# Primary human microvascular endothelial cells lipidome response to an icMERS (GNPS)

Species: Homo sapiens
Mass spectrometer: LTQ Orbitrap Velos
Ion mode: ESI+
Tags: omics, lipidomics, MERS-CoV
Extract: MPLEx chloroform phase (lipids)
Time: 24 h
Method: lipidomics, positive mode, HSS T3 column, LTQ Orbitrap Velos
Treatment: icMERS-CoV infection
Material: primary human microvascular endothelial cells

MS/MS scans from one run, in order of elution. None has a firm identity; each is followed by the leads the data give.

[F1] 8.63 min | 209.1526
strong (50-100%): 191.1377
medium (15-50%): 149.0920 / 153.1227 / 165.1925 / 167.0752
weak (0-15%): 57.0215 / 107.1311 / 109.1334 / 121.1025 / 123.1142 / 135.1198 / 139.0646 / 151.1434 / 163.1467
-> C13H21O2+; most likely C13H20O2 as [M+H]+. No structure assigned. Much of the strong signal is not assigned to this ion.

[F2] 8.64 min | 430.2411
strong (50-100%): 216.1224 [C10H18NO4+]
medium (15-50%): 123.1164 [C9H15+] / 430.2431 [precursor]
weak (0-15%): 115.0385 [C5H7O3+ (piece *C(=O)CCC(=O)OC)] / 159.0647 [C7H11O4+ (piece *CCOC(=O)CCC(=O)OC)] / 176.0912 [C7H14NO4+] / 242.1380 [C12H20NO4+]
-> [M+H]+ of C21H35NO8, probably COC(=O)CCC(=O)OCCN1C(C)(C)CC(OC(=O)CCC(=O)OC)CC1(C)C. Class: Carboxylic acids and derivatives. (p = 0.77).
Candidates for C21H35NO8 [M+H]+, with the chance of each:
  COC(=O)CCC(=O)OCCN1C(C)(C)CC(OC(=O)CCC(=O)OC)CC1(C)C, p=0.77
  not listed, p=0.23

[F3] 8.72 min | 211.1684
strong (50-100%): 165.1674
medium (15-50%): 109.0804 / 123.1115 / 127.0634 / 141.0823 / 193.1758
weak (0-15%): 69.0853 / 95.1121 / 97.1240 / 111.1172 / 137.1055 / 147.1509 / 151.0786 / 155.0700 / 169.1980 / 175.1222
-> Best ion formula, uncertain: C13H23O2+. Much of the strong signal is not assigned to this ion.

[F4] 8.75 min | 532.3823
strong (50-100%): 133.0855 / 165.0906 [C10H13O2+] / 233.1893 [C16H25O+ (piece *CCOc1ccc(C(C)(C)CC(C)(C)C)cc1)] / 277.2154 [C18H29O2+ (piece *CCOCCOc1ccc(C(C)(C)CC(C)(C)C)cc1)]
medium (15-50%): 121.0643 [C8H9O+] / 147.0800 [C10H11O+] / 177.1116 / 209.1166 [C12H17O3+] / 403.2313 [C20H35O8+ (piece *c1ccc(OCCOCCOCCOCCOCCOCCOCCO)cc1)]
weak (0-15%): 131.0700 / 149.0956 [C10H13O+] / 163.1114 / 167.1062 / 191.1060 [C12H15O2+] / 221.1378 / 259.2049 [C18H27O+] / 315.1790 [C16H27O6+] / 321.2417 / 359.2055 [C18H31O7+] / 515.3564 [C28H51O8+]
-> [M+NH4]+ of C28H50O8, probably CC(C)(C)CC(C)(C)c1ccc(OCCOCCOCCOCCOCCOCCOCCO)cc1. Class: Benzene and substituted derivatives. (p = 0.74).
Candidates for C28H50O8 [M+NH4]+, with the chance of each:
  CC(C)(C)CC(C)(C)c1ccc(OCCOCCOCCOCCOCCOCCOCCO)cc1, p=0.74
  not listed, p=0.26

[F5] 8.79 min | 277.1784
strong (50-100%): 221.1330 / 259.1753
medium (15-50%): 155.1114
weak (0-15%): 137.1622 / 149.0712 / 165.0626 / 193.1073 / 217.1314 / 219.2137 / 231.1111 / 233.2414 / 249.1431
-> Best ion formula, uncertain: C17H25O3+. This scan alone may not settle the call.

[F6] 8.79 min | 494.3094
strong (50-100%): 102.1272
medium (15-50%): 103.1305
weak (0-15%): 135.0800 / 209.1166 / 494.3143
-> Tentative formulas, best first: C27H44NO7+, score 0.53. Under C27H44NO7+: fragments: 209.1166 C12H17O3+, 102.1272 C6H16N+.

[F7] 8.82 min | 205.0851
strong (50-100%): 177.0905 [C11H13O2+] / 177.1268 / 205.0856 [precursor]
medium (15-50%): 135.0800 [C9H11O+] / 135.1165 / 149.0592 [C9H9O2+] / 149.0957 [C10H13O+] / 149.1320 / 159.0800 [C11H11O+] / 177.0543 [C10H9O3+] / 187.1112
weak (0-15%): 107.0486 [C7H7O+] / 107.0850 [C8H11+] / 109.1007 / 121.0644 [C8H9O+] / 121.1007 [C9H13+] / 123.1166 / 163.1114 / 163.1478 / 187.1473
-> Best ion formula, uncertain: C12H13O3+. (p = 0.71)

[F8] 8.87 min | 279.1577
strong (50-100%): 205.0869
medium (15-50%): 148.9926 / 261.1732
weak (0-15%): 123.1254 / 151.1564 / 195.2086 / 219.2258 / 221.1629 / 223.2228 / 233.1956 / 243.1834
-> Best ion formula, uncertain: C16H23O4+.

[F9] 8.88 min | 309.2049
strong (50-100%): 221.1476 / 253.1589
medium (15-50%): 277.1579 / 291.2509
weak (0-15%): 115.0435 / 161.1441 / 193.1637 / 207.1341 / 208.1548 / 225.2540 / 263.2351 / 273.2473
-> Best ion formula, uncertain: C18H29O4+. Much of the strong signal is not assigned to this ion.

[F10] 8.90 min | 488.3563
strong (50-100%): 133.0856 / 165.0907 [C10H13O2+] / 277.2156 / 359.2055 [C18H31O7+ (piece *c1ccc(OCCOCCOCCOCCOCCOCCO)cc1)]
medium (15-50%): 121.0644 [C8H9O+] / 177.1118 / 209.1168 [C12H17O3+] / 233.1895 [C16H25O+ (piece *CCOc1ccc(C(C)(C)CC(C)(C)C)cc1)] / 471.3303 [C26H47O7+]
weak (0-15%): 147.0802 [C10H11O+] / 167.1062 / 191.1062 [C12H15O2+] / 253.1427 / 259.2047 [C18H27O+] / 271.1534 [C14H23O5+] / 315.1794 [C16H27O6+] / 321.2417
-> [M+NH4]+ of C26H46O7, probably CC(C)(C)CC(C)(C)c1ccc(OCCOCCOCCOCCOCCOCCO)cc1. Class: Benzene and substituted derivatives. (p = 0.73).
Candidates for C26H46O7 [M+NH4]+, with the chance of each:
  CC(C)(C)CC(C)(C)c1ccc(OCCOCCOCCOCCOCCOCCO)cc1, p=0.73
  not listed, p=0.27

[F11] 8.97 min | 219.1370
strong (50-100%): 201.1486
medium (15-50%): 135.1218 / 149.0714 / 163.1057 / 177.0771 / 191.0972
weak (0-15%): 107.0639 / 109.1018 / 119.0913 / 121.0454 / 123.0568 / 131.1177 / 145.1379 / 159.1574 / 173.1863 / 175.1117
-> Best ion formula, uncertain: C14H19O2+. This scan alone may not settle the call. Much of the strong signal is not assigned to this ion.

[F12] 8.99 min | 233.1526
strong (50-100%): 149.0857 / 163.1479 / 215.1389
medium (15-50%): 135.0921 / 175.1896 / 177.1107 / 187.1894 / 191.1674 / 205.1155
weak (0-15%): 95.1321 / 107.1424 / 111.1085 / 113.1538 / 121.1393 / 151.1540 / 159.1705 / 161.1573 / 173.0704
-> Best ion formula, uncertain: C15H21O2+. Much of the strong signal is not assigned to this ion.

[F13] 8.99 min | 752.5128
strong (50-100%): 133.0855 [C6H13O3+] / 277.2154 [C18H29O2+] / 278.2185
medium (15-50%): 121.0643 [C8H9O+] / 134.0888 / 147.0800 [C10H11O+] / 165.0906 [C10H13O2+] / 177.1116 [C8H17O4+] / 233.1893 [C16H25O+] / 234.1927
weak (0-15%): 117.0904 / 122.0680 / 131.0699 [C6H11O3+] / 148.0834 / 149.0957 [C10H13O+] / 163.1117 / 166.0939 / 175.0958 [C8H15O4+] / 178.1150 / 191.1061 [C12H15O2+] / 193.1220 / 209.1171 [C12H17O3+] / 259.2048 [C18H27O+] / 260.2076 / 322.2452
-> [M+NH4]+ of C38H70O13; a weak lead is CCCCCCCCc1ccc(OCCOCCOCCOCCOCCOCCOCCOCCOCCOCCOCCOCCO)cc1 or something close to it. (p = 0.51).
Candidates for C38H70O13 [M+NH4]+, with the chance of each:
  CCCCCCCCc1ccc(OCCOCCOCCOCCOCCOCCOCCOCCOCCOCCOCCOCCO)cc1, p=0.17
  CC(C)(C)CC(C)(C)c1ccc(OCCOCCOCCOCCOCCOCCOCCOCCOCCOCCOCCOCCO)cc1, p=0.17
  not listed, p=0.66

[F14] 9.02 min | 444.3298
strong (50-100%): 315.1794 [C16H27O6+ (piece *c1ccc(OCCOCCOCCOCCOCCO)cc1)]
medium (15-50%): 121.0644 [C8H9O+] / 133.0857 / 165.0907 [C10H13O2+] / 209.1167 [C12H17O3+] / 277.2156 / 427.3041 [C24H43O6+]
weak (0-15%): 177.1117 / 227.1273 [C12H19O4+] / 233.1894 [C16H25O+ (piece *CCOc1ccc(C(C)(C)CC(C)(C)C)cc1)] / 271.1535 [C14H23O5+]
-> [M+NH4]+ of C24H42O6, probably CC(C)(C)CC(C)(C)c1ccc(OCCOCCOCCOCCOCCO)cc1. Class: Benzene and substituted derivatives. (p = 0.71).
Candidates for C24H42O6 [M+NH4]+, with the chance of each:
  CC(C)(C)CC(C)(C)c1ccc(OCCOCCOCCOCCOCCO)cc1, p=0.71
  CCCCCC(C)(C)c1ccc(OCCOCCOCCOCCOCCO)cc1, p=0.04
  not listed, p=0.25

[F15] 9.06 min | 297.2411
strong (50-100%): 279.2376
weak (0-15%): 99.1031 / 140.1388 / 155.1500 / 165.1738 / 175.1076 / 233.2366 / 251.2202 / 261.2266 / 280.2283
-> The ion is C18H33O3+. This scan alone may not settle the call. Much of the strong signal is not assigned to this ion.

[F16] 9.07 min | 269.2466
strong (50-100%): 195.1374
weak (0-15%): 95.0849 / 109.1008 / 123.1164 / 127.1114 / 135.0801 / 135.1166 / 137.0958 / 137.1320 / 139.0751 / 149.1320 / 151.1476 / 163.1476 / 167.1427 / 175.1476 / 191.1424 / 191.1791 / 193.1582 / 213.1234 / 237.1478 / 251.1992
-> Small ions: 151.1476 C11H19+, 123.1164 C9H15+, 109.1008 C8H13+.

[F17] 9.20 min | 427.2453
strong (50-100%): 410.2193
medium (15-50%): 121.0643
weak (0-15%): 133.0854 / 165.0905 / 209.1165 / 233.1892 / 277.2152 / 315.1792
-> Mass differences fit NH3 to 410.2193. Small ions: 133.0854 C6H13O3+, 121.0643 C8H9O+. Tentative formulas, best first: C20H36N4O4P+, score 0.11.

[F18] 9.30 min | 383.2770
strong (50-100%): 121.0643 [C8H9O+] / 165.0904 [C10H13O2+] / 271.1529 [C14H23O5+ (piece *c1ccc(OCCOCCOCCOCCO)cc1)]
medium (15-50%): 119.0486 [C8H7O+] / 133.0854 / 149.0591 [C9H9O2+] / 209.1165 [C12H17O3+] / 233.1889 [C16H25O+ (piece *CCOc1ccc(C(C)(C)CC(C)(C)C)cc1)] / 277.2155 [C18H29O2+ (piece *CCOCCOc1ccc(C(C)(C)CC(C)(C)C)cc1)]
weak (0-15%): 93.0695 [C7H9+] / 109.1008 [C8H13+] / 111.0437 [C6H7O2+] / 135.0802 [C9H11O+] / 140.1061 / 147.0799 [C10H11O+] / 149.0954 [C10H13O+] / 163.1117 [C11H15O+] / 177.1110 / 183.1009 [C10H15O3+] / 191.0703 [C11H11O3+] / 191.1056 [C12H15O2+] / 233.1510 / 261.1464 / 277.1397 / 296.1634 / 297.1668 / 327.0753 / 347.2562 [C22H35O3+]
-> [M+H]+ of C22H38O5, probably Triton X-45(n=4), CC(C)(C)CC(C)(C)c1ccc(OCCOCCOCCOCCO)cc1. (p = 0.75).
Candidates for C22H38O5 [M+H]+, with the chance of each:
  Triton X-45(n=4), CC(C)(C)CC(C)(C)c1ccc(OCCOCCOCCOCCO)cc1, p=0.75
  not listed, p=0.25

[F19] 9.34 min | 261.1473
strong (50-100%): 261.1476 [precursor]
medium (15-50%): 185.1769 / 215.1425 [C15H19O+] / 243.1373 [C16H19O2+]
weak (0-15%): 98.0721 / 114.0908 / 128.1066 / 135.0799 [C9H11O+] / 139.0749 [C8H11O2+] / 142.1223 / 149.0592 [C9H9O2+] / 149.0956 [C10H13O+] / 156.1377 / 163.1478 / 173.0956 [C12H13O+] / 175.1111 [C12H15O+] / 177.0905 [C11H13O2+] / 187.1112 [C13H15O+] / 189.0905 [C12H13O2+] / 191.1062 [C12H15O2+] / 198.1844 / 201.1269 [C14H17O+] / 203.1422 / 205.0853 [C12H13O3+] / 205.1217 [C13H17O2+] / 219.1003 [C13H15O3+] / 233.1527 [C15H21O2+] / 243.1736
-> C16H21O3+; most likely C16H20O3 as [M+H]+. No structure assigned. (p = 0.83)
